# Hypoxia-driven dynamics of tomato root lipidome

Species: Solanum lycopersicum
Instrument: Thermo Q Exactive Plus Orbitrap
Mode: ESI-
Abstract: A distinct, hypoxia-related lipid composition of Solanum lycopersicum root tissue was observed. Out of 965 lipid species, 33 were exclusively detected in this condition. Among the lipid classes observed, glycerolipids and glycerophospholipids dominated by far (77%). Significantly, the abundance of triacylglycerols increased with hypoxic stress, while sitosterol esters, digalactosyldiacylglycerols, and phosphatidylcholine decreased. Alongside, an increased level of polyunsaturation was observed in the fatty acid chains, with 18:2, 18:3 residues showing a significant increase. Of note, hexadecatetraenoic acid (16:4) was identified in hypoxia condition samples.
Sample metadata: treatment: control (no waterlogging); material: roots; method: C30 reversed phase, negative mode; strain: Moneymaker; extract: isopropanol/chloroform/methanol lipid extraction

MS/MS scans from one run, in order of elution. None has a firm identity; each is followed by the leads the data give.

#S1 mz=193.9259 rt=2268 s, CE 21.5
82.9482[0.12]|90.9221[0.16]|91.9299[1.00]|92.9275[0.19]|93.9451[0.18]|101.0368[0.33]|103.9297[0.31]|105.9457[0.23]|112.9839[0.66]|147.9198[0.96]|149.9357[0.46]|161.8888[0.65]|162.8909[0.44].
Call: Likely inorganic or metal-containing ion. Estimated probability 0.80. The spectrum may be mixed.

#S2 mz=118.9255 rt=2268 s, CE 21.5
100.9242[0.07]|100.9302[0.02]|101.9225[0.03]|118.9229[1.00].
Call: Likely inorganic or metal-containing ion. A better scan would help confirm this. Estimated probability 0.78. The spectrum may be mixed.

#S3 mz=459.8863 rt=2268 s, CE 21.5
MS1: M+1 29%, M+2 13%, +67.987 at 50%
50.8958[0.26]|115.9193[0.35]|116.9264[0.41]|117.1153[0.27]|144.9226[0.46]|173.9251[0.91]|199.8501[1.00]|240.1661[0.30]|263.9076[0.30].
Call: Likely inorganic or metal-containing ion. Estimated probability 0.80.

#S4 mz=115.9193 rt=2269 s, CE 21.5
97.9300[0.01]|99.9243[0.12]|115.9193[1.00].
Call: Likely inorganic or metal-containing ion. A better scan would help confirm this. Estimated probability 0.78.

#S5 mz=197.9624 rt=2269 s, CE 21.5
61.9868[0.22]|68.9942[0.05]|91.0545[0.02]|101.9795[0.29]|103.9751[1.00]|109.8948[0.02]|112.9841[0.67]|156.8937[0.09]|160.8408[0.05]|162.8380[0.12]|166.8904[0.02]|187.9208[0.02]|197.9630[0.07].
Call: Likely inorganic or metal-containing ion. Estimated probability 0.80.

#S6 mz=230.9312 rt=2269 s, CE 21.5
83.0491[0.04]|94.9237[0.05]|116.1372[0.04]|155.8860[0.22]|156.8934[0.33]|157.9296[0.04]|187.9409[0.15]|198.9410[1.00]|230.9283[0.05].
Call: Likely inorganic or metal-containing ion. Estimated probability 0.80.

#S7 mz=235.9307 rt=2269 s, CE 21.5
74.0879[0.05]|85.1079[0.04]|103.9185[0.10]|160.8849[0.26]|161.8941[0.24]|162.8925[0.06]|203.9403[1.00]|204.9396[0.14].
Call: Likely inorganic or metal-containing ion. Estimated probability 0.80. The spectrum may be mixed.

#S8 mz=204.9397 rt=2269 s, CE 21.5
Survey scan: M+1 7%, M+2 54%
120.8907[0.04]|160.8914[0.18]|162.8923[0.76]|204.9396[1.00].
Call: Likely inorganic or metal-containing ion. A better scan would help confirm this. Estimated probability 0.78.

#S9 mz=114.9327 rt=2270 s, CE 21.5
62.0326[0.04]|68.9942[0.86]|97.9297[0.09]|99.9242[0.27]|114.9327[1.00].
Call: Likely inorganic or metal-containing ion. A better scan would help confirm this. Estimated probability 0.78. The spectrum may be mixed.

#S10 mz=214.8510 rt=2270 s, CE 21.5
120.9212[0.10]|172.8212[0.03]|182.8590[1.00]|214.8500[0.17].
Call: Likely inorganic or metal-containing ion. A better scan would help confirm this. Estimated probability 0.78. The spectrum may be mixed.

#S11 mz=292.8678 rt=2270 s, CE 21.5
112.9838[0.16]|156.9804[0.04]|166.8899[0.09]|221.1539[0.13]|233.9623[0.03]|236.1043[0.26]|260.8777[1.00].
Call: Likely inorganic or metal-containing ion. Estimated probability 0.80.

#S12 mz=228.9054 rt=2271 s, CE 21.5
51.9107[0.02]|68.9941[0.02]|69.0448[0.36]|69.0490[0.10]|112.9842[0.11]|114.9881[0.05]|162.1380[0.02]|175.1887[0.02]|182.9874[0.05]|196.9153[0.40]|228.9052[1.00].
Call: Likely inorganic or metal-containing ion. Estimated probability 0.80.

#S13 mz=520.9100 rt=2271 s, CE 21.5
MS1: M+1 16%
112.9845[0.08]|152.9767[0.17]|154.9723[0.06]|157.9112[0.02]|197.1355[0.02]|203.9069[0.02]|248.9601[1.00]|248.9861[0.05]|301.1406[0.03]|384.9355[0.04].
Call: Likely inorganic or metal-containing ion. Estimated probability 0.80.

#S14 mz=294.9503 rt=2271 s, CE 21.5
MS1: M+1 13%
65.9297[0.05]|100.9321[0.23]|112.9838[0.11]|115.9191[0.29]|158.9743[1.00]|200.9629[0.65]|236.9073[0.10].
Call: Likely inorganic or metal-containing ion. Estimated probability 0.80.

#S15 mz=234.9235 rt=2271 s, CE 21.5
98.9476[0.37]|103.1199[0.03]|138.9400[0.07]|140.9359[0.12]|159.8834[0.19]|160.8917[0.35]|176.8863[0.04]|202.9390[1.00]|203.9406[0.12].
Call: Likely inorganic or metal-containing ion. Estimated probability 0.80. The spectrum may be mixed.

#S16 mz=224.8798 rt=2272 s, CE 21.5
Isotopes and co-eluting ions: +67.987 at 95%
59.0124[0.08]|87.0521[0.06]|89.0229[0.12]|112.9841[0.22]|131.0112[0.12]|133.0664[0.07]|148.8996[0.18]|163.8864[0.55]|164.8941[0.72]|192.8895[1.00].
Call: Likely inorganic or metal-containing ion. Estimated probability 0.80.

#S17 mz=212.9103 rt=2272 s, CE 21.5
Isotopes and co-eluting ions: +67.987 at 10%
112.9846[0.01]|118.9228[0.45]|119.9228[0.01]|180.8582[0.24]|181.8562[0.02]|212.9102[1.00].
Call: Likely inorganic or metal-containing ion. Estimated probability 0.80.

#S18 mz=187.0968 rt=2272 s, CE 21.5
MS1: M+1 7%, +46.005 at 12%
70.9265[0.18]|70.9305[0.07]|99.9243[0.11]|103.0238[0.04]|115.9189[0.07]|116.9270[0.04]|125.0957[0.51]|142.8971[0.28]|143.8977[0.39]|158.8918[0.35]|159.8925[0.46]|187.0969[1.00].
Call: Likely inorganic or metal-containing ion. A better scan would help confirm this. Estimated probability 0.78.

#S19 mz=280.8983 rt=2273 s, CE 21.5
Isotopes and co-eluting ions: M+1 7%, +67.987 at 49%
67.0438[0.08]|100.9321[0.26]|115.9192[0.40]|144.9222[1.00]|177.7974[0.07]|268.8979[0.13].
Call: Likely inorganic or metal-containing ion. Estimated probability 0.80.

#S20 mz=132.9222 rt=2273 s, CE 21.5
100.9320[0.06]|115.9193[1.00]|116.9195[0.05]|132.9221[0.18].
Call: Likely inorganic or metal-containing ion. A better scan would help confirm this. Estimated probability 0.76.

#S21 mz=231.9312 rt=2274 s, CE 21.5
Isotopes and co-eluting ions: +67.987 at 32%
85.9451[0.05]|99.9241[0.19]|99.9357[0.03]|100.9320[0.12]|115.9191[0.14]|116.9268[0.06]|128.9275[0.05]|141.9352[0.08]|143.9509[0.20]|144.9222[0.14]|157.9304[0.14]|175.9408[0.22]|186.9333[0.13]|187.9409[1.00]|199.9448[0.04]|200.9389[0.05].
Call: Likely inorganic or metal-containing ion. Estimated probability 0.80.

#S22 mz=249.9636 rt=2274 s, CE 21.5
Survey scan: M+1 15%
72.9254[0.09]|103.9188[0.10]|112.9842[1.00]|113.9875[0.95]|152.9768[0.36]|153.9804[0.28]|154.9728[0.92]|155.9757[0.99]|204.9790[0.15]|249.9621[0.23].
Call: Likely inorganic or metal-containing ion. Estimated probability 0.80.

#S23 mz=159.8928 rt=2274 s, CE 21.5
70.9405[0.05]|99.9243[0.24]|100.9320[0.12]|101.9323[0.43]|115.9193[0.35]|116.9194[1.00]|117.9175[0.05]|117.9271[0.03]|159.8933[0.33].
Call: Likely inorganic or metal-containing ion. Estimated probability 0.80. The spectrum may be mixed.

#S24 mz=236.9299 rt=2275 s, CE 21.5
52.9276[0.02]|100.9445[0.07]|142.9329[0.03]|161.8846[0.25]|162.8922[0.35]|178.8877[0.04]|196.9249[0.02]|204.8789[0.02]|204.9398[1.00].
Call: Likely inorganic or metal-containing ion. Estimated probability 0.80.

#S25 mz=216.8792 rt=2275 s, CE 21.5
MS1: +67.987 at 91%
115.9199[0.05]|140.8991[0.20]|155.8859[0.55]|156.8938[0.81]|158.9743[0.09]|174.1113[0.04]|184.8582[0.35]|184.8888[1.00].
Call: Likely inorganic or metal-containing ion. Estimated probability 0.80.
